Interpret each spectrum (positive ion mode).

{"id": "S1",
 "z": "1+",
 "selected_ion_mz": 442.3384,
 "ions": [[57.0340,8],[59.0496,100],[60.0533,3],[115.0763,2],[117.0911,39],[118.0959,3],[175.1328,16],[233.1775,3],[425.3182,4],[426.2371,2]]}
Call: [M+NH4]+ of C21H44O8, probably PPG (7), CC(O)COC(C)COC(C)COC(C)COC(C)COC(C)COC(C)CO. Likely class: Organooxygen compounds. Estimated probability 0.86. Elutes at 3.6 min.
Fragment ions: 57.0340: C3H5O+ | 59.0496: C3H7O+ | 117.0911: C6H13O2+ | 175.1328: C9H19O3+
Candidates for C21H44O8 [M+NH4]+, with the chance of each: 0.86 PPG (7), CC(O)COC(C)COC(C)COC(C)COC(C)COC(C)COC(C)CO | 0.03 CC(O)COCC(C)OCC(C)OCC(C)OCC(C)OCC(C)OCC(C)O | 0.11 something else

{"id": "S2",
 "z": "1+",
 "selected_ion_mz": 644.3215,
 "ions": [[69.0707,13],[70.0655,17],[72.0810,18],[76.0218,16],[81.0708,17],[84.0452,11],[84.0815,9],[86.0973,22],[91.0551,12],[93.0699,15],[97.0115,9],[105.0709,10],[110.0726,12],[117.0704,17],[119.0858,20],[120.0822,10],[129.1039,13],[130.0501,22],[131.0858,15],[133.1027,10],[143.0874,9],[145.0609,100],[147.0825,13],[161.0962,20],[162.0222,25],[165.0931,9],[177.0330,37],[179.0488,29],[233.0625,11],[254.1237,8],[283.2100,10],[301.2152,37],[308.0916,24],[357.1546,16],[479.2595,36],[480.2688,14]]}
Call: Ion C30H50N3O10S+, likely [M+H]+ of C30H49N3O10S; structure open. Likely class: Carboxylic acids and derivatives. Estimated probability 0.88. Elutes at 3.6 min.
Fragment ions: 69.0707: C5H9+ | 70.0655: C4H8N+ | 72.0810: C4H10N+ | 76.0218: C2H6NS+ | 81.0708: C6H9+ | 84.0452: C4H6NO+ | 84.0815: C5H10N+ | 86.0973: C5H12N+ | 91.0551: C7H7+ | 93.0699: C7H9+ | 97.0115: C5H5S+ | 105.0709: C8H9+ | 117.0704: C9H9+ | 119.0858: C9H11+ | 130.0501: C5H8NO3+ | 131.0858: C10H11+ | 145.0609: C5H9N2O3+ | 161.0962: C11H13O+ | 162.0222: C5H8NO3S+ | 254.1237: C9H20NO7+ | 283.2100: C17H31OS+ | 357.1546: C17H25O8+
Candidates for C30H49N3O10S [M+H]+, with the chance of each: 0.42 CCCCCC=CCC(O)C(C=CC(O)CC=CCCCC(=O)O)SCC(NC(=O)CCC(N)C(=O)O)C(=O)NCC(=O)O | 0.04 hepoxilin A3-C (14R), CCCCCC(O)C(C=CC(O)CC=CCC=CCCCC(=O)O)SCC(NC(=O)CCC(N)C(=O)O)C(=O)NCC(=O)O | 0.04 S-(Prostaglanding A1)-glutathione, CCCCCC(O)C=CC1C(SCC(NC(=O)CCC(N)C(=O)O)C(=O)NCC(=O)O)CC(=O)C1CCCCCCC(=O)O | 0.04 11,12-dihydro-(12R)-hydroxyleukotriene C4, CCCCCC=CCC(O)CC=CC=CC(SCC(NC(=O)CCC(N)C(=O)O)C(=O)NCC(=O)O)C(O)CCCC(=O)O | 0.46 something else

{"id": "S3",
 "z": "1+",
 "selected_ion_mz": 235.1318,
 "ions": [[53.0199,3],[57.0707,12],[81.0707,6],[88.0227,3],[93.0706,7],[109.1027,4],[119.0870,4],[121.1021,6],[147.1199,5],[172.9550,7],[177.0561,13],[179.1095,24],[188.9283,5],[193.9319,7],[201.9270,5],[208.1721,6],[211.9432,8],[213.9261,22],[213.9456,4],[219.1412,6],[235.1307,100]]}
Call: Tentative composition C12H20NaO3+. Another ion of the same compound would help confirm this. Elutes at 3.6 min.

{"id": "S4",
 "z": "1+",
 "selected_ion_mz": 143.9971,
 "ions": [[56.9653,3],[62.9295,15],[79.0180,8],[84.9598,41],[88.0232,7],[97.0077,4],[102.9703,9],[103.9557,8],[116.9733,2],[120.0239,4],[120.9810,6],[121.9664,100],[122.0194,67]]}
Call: Likely inorganic or metal-containing ion. A better scan would help confirm this. Estimated probability 0.78. Elutes at 3.7 min.

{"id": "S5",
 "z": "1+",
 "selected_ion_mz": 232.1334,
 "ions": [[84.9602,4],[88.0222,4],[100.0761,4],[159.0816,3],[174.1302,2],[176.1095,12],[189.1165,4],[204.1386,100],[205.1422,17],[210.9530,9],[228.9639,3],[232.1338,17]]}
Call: Tentative composition C14H18NO2+. This spectrum alone may not be enough to confirm it. Estimated probability 0.84. Elutes at 3.7 min.
Fragment ions: 204.1386: C13H18NO+ (loss of CO) | 232.1338: precursor

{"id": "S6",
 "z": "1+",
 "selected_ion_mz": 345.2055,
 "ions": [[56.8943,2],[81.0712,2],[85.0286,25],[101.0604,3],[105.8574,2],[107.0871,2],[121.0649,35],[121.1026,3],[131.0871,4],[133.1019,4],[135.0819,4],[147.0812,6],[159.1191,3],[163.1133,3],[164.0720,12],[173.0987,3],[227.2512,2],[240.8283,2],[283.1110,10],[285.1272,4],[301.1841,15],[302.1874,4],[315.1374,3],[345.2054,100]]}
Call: Tentatively 21-hydroxypregn-4-ene-3,11,20-trione, CC12CCC(=O)C=C1CCC1C2C(=O)CC2(C)C(C(=O)CO)CCC12 or a related isomer (C21H28O4, [M+H]+). A better scan would help confirm this. Estimated probability 0.51. Elutes at 3.7 min.
Fragment ions: 85.0286: C4H5O2+ | 101.0604: C5H9O2+ | 121.0649: C8H9O+ | 133.1019: C10H13+ | 147.0812: C10H11O+ (loss of C11H18O3) | 345.2054: precursor
Candidates for C21H28O4 [M+H]+, with the chance of each: 0.34 21-hydroxypregn-4-ene-3,11,20-trione, CC12CCC(=O)C=C1CCC1C2C(=O)CC2(C)C(C(=O)CO)CCC12 | 0.10 CC12C(=CC(=O)CC1O)CCC1C2=CCC2(C)C(C(=O)CO)CCC12 | 0.09 Anecortave, CC12CCC(=O)C=C1CCC1C2=CCC2(C)C1CCC2(O)C(=O)CO | 0.09 CC12CC3OC34C(CCC3=CC(=O)CCC34C)C1CCC2C(=O)CO | 0.08 18-Deoxyaldosterone, CC12CCC(=O)C=C1CCC1C2C2CC3(CO2)C(C(=O)CO)CCC13 | 0.30 something else

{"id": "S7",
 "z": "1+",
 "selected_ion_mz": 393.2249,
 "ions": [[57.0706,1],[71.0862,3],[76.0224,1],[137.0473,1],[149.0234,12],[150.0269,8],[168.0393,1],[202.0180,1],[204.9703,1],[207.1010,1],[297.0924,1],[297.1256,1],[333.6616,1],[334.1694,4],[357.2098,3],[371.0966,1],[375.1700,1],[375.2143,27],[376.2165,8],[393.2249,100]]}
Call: Tentative composition C20H34NaO6+. A better scan would help confirm this. Estimated probability 0.74. Elutes at 3.7 min.
Fragment ions: 57.0706: C4H9+ | 71.0862: C5H11+ | 149.0234: C8H5O3+ | 375.2143: C20H32NaO5+ (loss of H2O) | 393.2249: precursor

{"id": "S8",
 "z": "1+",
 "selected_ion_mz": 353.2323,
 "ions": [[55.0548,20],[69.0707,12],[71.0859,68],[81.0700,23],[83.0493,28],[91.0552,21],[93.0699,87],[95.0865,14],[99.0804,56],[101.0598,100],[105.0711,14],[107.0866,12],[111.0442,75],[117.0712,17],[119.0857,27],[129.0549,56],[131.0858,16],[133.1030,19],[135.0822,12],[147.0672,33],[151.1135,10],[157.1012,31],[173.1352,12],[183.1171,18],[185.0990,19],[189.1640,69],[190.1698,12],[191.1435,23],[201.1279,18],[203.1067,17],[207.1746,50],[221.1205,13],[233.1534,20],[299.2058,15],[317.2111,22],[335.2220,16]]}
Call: Tentatively PGI2, CCCCCC(O)C=CC1C(O)CC2OC(=CCCCC(=O)O)CC21 or a related isomer (C20H32O5, [M+H]+). Estimated probability 0.52. Elutes at 3.7 min.
Fragment ions: 55.0548: C4H7+ | 69.0707: C5H9+ | 71.0859: C5H11+ | 81.0700: C6H9+ | 83.0493: C5H7O+ | 91.0552: C7H7+ | 93.0699: C7H9+ | 95.0865: C7H11+ | 99.0804: C6H11O+ | 101.0598: C5H9O2+ | 105.0711: C8H9+ | 107.0866: C8H11+ | 111.0442: C6H7O2+ | 119.0857: C9H11+ | 129.0549: C6H9O3+ | 131.0858: C10H11+ | 157.1012: C12H13+ (loss of C8H20O5) | 183.1171: C14H15+ (loss of C6H18O5) | 189.1640: C14H21+ (loss of C6H12O5) | 191.1435: C13H19O+ (loss of C7H14O4) | 207.1746: C14H23O+ (loss of C6H10O4) | 233.1534: C15H21O2+ (loss of C5H12O3) | 317.2111: C20H29O3+ (loss of 2 H2O) | 335.2220: C20H31O4+ (loss of H2O)
Candidates, with the chance of each: 0.30 6-keto-PGF1a, CCCCCC(O)C=CC1C(O)CC(O)C1CC(=O)CCCCC(=O)O as [M+H-H2O]+ | 0.19 PGI2, CCCCCC(O)C=CC1C(O)CC2OC(=CCCCC(=O)O)CC21 as [M+H]+ | 0.51 something else

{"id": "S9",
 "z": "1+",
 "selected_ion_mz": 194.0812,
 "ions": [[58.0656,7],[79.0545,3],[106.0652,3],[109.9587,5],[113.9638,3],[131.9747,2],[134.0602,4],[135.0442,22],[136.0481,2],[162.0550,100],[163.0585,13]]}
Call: Ion C10H12NO3+, likely [M+H]+ of C10H11NO3; structure open. Estimated probability 0.85. Elutes at 3.8 min.
Fragment ions: 58.0656: C3H8N+ (loss of C7H4O3) | 134.0602: C8H8NO+ (loss of C2H4O2) | 135.0442: C8H7O2+ (loss of C2H5NO) | 162.0550: C9H8NO2+ (loss of CH4O)

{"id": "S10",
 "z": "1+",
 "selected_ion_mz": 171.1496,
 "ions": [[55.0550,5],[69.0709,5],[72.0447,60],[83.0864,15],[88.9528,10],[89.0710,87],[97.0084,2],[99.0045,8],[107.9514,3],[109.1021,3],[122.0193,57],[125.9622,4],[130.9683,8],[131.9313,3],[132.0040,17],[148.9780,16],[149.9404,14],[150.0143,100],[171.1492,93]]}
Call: Ion formula C9H19N2O+; adduct and structure open. A better scan would help confirm this. Elutes at 3.8 min.

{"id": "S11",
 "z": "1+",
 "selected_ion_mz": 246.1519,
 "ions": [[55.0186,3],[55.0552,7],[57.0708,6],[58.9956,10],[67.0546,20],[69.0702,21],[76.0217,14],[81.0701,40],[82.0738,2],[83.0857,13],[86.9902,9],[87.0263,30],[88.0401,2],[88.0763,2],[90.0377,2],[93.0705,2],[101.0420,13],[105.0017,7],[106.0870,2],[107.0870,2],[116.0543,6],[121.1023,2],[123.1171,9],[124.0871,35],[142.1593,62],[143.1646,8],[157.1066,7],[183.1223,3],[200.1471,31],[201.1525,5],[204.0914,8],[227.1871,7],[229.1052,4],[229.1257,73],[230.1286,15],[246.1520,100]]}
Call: [M+H]+ of C12H23NO2S; best candidate, uncertain: 2-octyl-1,3-thiazolidine-4-carboxylic acid, CCCCCCCCC1NC(C(=O)O)CS1. Likely class: Carboxylic acids and derivatives. Estimated probability 0.69. Elutes at 3.8 min.
Fragment ions: 55.0552: C4H7+ (loss of C8H17NO2S) | 57.0708: C4H9+ (loss of C8H15NO2S) | 58.9956: C2H3S+ (loss of C10H21NO2) | 67.0546: C5H7+ (loss of C7H17NO2S) | 69.0702: C5H9+ (loss of C7H15NO2S) | 76.0217: C2H6NS+ (loss of C10H18O2) | 81.0701: C6H9+ (loss of C6H15NO2S) | 83.0857: C6H11+ (loss of C6H13NO2S) | 86.9902: C3H3OS+ (loss of C9H21NO) | 87.0263: C4H7S+ (loss of C8H17NO2) | 101.0420: C5H9S+ (loss of C7H15NO2) | 105.0017: C3H5O2S+ (loss of C9H19N) | 123.1171: C9H15+ (loss of C3H9NO2S) | 142.1593: C9H20N+ (loss of C3H4O2S) | 200.1471: C11H22NS+ (loss of CH2O2) | 229.1257: C12H21O2S+ (loss of NH3) | 246.1520: precursor
Candidates for C12H23NO2S [M+H]+, with the chance of each: 0.69 2-octyl-1,3-thiazolidine-4-carboxylic acid, CCCCCCCCC1NC(C(=O)O)CS1 | 0.31 something else

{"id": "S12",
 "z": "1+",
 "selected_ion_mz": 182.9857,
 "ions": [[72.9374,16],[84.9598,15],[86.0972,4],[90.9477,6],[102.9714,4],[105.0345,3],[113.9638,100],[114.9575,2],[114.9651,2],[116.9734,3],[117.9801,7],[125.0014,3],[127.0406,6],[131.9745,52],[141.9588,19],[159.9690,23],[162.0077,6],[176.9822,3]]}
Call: Likely inorganic or metal-containing ion. Estimated probability 0.80. Elutes at 3.8 min.

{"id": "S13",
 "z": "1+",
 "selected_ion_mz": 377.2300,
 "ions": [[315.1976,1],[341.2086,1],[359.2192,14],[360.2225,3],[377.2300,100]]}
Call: [M+Na]+ of C20H34O5; best candidate, uncertain: dinoprost, CCCCCC(O)C=CC1C(O)CC(O)C1CC=CCCCC(=O)O. Likely class: Fatty Acyls. Estimated probability 0.68. Elutes at 3.9 min.
Fragment ions: 359.2192: C20H32NaO4+ (loss of H2O) | 377.2300: precursor
Candidates for C20H34O5 [M+Na]+, with the chance of each: 0.68 dinoprost, CCCCCC(O)C=CC1C(O)CC(O)C1CC=CCCCC(=O)O | 0.05 5-F2c-IsoP, CCCCCC=CCC1C(O)CC(O)C1C=CC(O)CCCC(=O)O | 0.04 CCCCCC1C(=O)CC(O)C1C=CC(O)CCCCCCC(=O)O | 0.04 CCC(O)C=CC1C(O)CC(O)C1CC=CCCCCCCC(=O)O | 0.19 something else

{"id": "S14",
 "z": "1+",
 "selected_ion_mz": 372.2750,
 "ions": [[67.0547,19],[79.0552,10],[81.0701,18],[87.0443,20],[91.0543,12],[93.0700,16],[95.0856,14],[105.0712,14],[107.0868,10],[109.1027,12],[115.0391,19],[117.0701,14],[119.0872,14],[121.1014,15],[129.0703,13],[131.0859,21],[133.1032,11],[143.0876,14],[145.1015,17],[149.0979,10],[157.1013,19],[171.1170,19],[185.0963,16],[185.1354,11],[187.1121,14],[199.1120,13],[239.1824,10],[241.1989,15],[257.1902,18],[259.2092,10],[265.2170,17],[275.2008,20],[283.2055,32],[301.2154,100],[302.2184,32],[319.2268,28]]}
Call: Tentatively dinoprost, CCCCCC(O)C=CC1C(O)CC(O)C1CC=CCCCC(=O)O or a related isomer (C20H34O5, [M+NH4]+). Likely class: Fatty Acyls. Estimated probability 0.69. Elutes at 3.9 min.
Fragment ions: 67.0547: C5H7+ | 79.0552: C6H7+ | 81.0701: C6H9+ | 87.0443: C4H7O2+ | 91.0543: C7H7+ | 93.0700: C7H9+ | 95.0856: C7H11+ | 115.0391: C5H7O3+ | 117.0701: C9H9+ | 121.1014: C9H13+ | 129.0703: C10H9+ | 131.0859: C10H11+ | 145.1015: C11H13+ | 157.1013: C12H13+ | 171.1170: C13H15+ | 185.0963: C13H13O+ (loss of C7H25NO4) | 187.1121: C13H15O+ (loss of C7H23NO4) | 199.1120: C14H15O+ (loss of C6H23NO4) | 257.1902: C18H25O+ (loss of C2H13NO4) | 265.2170: C17H29O2+ (loss of C3H9NO3) | 275.2008: C18H27O2+ (loss of C2H11NO3) | 283.2055: C20H27O+ (loss of H11NO4) | 301.2154: C20H29O2+ (loss of H9NO3) | 319.2268: C20H31O3+ (loss of 2 H2O + NH3)
Candidates for C20H34O5 [M+NH4]+, with the chance of each: 0.43 dinoprost, CCCCCC(O)C=CC1C(O)CC(O)C1CC=CCCCC(=O)O | 0.07 5-F2c-IsoP, CCCCCC=CCC1C(O)CC(O)C1C=CC(O)CCCC(=O)O | 0.06 CCCCCC=CC(O)C1C(O)CC(O)C1CC=CCCCC(=O)O | 0.05 CCCCCC(O)C=CC1C(O)CC2OC(CCCC(=O)O)CCC21 | 0.39 something else

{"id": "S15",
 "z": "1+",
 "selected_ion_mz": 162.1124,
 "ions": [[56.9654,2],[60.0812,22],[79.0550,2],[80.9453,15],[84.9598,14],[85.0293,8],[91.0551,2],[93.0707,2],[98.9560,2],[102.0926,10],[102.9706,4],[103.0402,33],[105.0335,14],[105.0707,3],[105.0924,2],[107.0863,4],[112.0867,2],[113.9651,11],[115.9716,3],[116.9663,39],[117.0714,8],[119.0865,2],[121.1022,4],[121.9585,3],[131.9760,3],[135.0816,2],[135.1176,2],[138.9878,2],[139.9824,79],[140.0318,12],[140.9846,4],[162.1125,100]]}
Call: Ion formula C7H16NO3+; adduct and structure open. Much of the strong signal is not assigned to this ion. Elutes at 3.9 min.

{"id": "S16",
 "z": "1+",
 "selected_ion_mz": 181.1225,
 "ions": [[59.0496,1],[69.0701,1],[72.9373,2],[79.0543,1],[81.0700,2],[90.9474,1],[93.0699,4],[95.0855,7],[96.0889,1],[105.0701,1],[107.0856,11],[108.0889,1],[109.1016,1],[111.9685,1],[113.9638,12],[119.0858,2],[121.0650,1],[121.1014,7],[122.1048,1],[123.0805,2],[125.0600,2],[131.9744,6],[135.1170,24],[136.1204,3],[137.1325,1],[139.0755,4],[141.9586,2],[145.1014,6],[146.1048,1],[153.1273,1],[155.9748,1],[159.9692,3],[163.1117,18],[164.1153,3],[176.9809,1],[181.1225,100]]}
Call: [M+H]+ of C11H16O2, probably Dihydroactinidiolide, CC1(C)CCCC2(C)OC(=O)C=C12. Likely class: Benzofurans. Estimated probability 0.81. Elutes at 3.9 min.
Fragment ions: 79.0543: C6H7+ (loss of C5H10O2) | 81.0700: C6H9+ (loss of C5H8O2) | 93.0699: C7H9+ (loss of C4H8O2) | 95.0855: C7H11+ (loss of C4H6O2) | 107.0856: C8H11+ (loss of C3H6O2) | 109.1016: C8H13+ (loss of C3H4O2) | 119.0858: C9H11+ (loss of C2H6O2) | 121.0650: C8H9O+ (loss of C3H8O) | 121.1014: C9H13+ (loss of C2H4O2) | 123.0805: C8H11O+ (loss of C3H6O) | 125.0600: C7H9O2+ (loss of C4H8) | 135.1170: C10H15+ (loss of CH2O2) | 139.0755: C8H11O2+ (loss of C3H6) | 145.1014: C11H13+ (loss of 2 H2O) | 153.1273: C10H17O+ (loss of CO) | 163.1117: C11H15O+ (loss of H2O) | 181.1225: precursor
Candidates for C11H16O2 [M+H]+, with the chance of each: 0.81 Dihydroactinidiolide, CC1(C)CCCC2(C)OC(=O)C=C12 | 0.19 something else

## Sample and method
Species: Mus musculus
MS platform: Q-Exactive
Preparation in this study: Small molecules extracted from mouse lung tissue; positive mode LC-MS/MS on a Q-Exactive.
Run details: material: lung tissue; genotype: LDLR knockout; medium: high-fat diet; method: positive mode LC-MS/MS, Q-Exactive
Project: Mouse Lung Tissue Extract
Tags: Mouse, Lung
Repository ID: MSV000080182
